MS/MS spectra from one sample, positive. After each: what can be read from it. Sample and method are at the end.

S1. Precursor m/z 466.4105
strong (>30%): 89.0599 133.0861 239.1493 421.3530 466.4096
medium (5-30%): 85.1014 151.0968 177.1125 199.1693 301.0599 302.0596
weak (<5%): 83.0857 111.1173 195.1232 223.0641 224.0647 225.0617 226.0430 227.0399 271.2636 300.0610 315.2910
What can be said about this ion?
Tentatively CCCCCCCCCCCCCCCOCCOCCOCCOCCOCCO or a related isomer (C25H52O6, [M+NH4]+). Class: Organooxygen compounds. Eluted at 11.0 min.
Structure candidates for C25H52O6 [M+NH4]+, most likely first: CCCCCCCCCCCCCCCOCCOCCOCCOCCOCCO (0.27); other (0.73)
Fragment ions: 85.1014: C6H13+; 151.0968: C6H15O4+; 195.1232: C8H19O5+; 199.1693: C12H23O2+; 239.1493: C10H23O6+; 421.3530: C23H49O6+; 466.4096: precursor

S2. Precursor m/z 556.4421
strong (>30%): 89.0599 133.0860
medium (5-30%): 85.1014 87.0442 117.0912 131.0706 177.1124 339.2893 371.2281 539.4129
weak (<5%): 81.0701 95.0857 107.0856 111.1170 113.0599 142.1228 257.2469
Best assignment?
Tentatively Octaethylene glycol monododecyl ether, CCCCCCCCCCCCOCCOCCOCCOCCOCCOCCOCCOCCO or a related isomer (C28H58O9, [M+NH4]+). Class: Organooxygen compounds. Eluted at 11.0 min.
Structure candidates for C28H58O9 [M+NH4]+, most likely first: Octaethylene glycol monododecyl ether, CCCCCCCCCCCCOCCOCCOCCOCCOCCOCCOCCOCCO (0.56); other (0.44)
Fragment ions: 85.1014: C6H13+; 87.0442: C4H7O2+; 89.0599: C4H9O2+; 117.0912: C6H13O2+; 131.0706: C6H11O3+; 133.0860: C6H13O3+; 177.1124: C8H17O4+; 257.2469: C16H33O2+; 371.2281: C16H35O9+

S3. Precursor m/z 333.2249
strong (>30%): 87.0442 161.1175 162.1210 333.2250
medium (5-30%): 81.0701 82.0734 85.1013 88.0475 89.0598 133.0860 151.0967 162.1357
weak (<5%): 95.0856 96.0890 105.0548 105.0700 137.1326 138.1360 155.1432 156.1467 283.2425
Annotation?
Low-mass fragments fit 151.0967 C6H15O4+, 137.1326 C10H17+, 133.0860 C6H13O3+, 95.0856 C7H11+, 89.0598 C4H9O2+, 87.0442 C4H7O2+, 85.1013 C6H13+, 81.0701 C6H9+. Formula: undetermined. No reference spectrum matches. Eluted at 11.0 min.

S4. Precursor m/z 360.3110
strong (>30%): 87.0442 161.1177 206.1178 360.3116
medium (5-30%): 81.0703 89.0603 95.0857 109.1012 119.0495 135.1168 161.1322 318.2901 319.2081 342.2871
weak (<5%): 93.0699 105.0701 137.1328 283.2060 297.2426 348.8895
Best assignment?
Ion formula probably C20H42NO4+. Another ion of the same compound would help confirm this. Eluted at 11.0 min.
Fragment ions: 81.0703: C6H9+; 87.0442: C4H7O2+; 93.0699: C7H9+; 95.0857: C7H11+; 109.1012: C8H13+; 119.0495: C8H7O+; 135.1168: C10H15+; 161.1177: C8H17O3+; 161.1322: C12H17+; 297.2426: C18H33O3+; 360.3116: precursor

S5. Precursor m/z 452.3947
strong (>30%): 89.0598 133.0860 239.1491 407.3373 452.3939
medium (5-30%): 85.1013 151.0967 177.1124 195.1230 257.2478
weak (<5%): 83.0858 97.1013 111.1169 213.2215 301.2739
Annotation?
Tentatively CCCCCCCCCCCCCCOCCOCCOCCOCCOCCO or a related isomer (C24H50O6, [M+NH4]+). Class: Organooxygen compounds. Eluted at 11.0 min.
Structure candidates for C24H50O6 [M+NH4]+, most likely first: CCCCCCCCCCCCCCOCCOCCOCCOCCOCCO (0.70); other (0.30)
Fragment ions: 85.1013: C6H13+; 97.1013: C7H13+; 151.0967: C6H15O4+; 195.1230: C8H19O5+; 239.1491: C10H23O6+; 407.3373: C22H47O6+; 452.3939: precursor

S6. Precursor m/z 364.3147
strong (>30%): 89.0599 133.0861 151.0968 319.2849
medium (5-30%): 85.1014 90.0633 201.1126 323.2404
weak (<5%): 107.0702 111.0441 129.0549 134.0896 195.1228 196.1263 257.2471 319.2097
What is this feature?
Ion formula probably C20H43O5+. What was isolated is the M+1 isotope of that ion. Eluted at 11.0 min.

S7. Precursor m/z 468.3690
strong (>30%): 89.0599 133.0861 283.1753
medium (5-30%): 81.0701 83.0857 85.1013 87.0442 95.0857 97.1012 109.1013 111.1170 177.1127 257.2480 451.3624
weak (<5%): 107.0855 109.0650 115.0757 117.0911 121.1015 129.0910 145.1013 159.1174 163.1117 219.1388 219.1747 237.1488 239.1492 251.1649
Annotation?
Ion C27H50NO5+, likely [M+NH4]+ of C27H46O5; structure open. Eluted at 11.0 min.
Fragment ions: 81.0701: C6H9+; 83.0857: C6H11+; 85.1013: C6H13+; 87.0442: C4H7O2+; 95.0857: C7H11+; 97.1012: C7H13+; 107.0855: C8H11+; 109.1013: C8H13+; 111.1170: C8H15+; 117.0911: C6H13O2+; 219.1388: C14H19O2+; 237.1488: C14H21O3+; 257.2480: C16H33O2+

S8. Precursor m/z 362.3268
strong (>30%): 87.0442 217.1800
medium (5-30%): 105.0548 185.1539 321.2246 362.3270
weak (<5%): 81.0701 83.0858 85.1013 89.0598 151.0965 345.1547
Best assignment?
Ion C20H44NO4+, likely [M+NH4]+ of C20H40O4; structure open. Eluted at 11.1 min.
Fragment ions: 87.0442: C4H7O2+; 105.0548: C4H9O3+; 151.0965: C6H15O4+; 185.1539: C11H21O2+; 217.1800: C12H25O3+; 362.3270: precursor

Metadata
Source given for the study: environmental samples
Instrument: Q Exactive
Study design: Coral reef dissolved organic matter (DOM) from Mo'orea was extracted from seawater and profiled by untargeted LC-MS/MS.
Material: seawater DOM (PPL extract)
Method: Q Exactive LC-MS/MS, PPL extract
Setting: coral reef, Mo'orea
Title: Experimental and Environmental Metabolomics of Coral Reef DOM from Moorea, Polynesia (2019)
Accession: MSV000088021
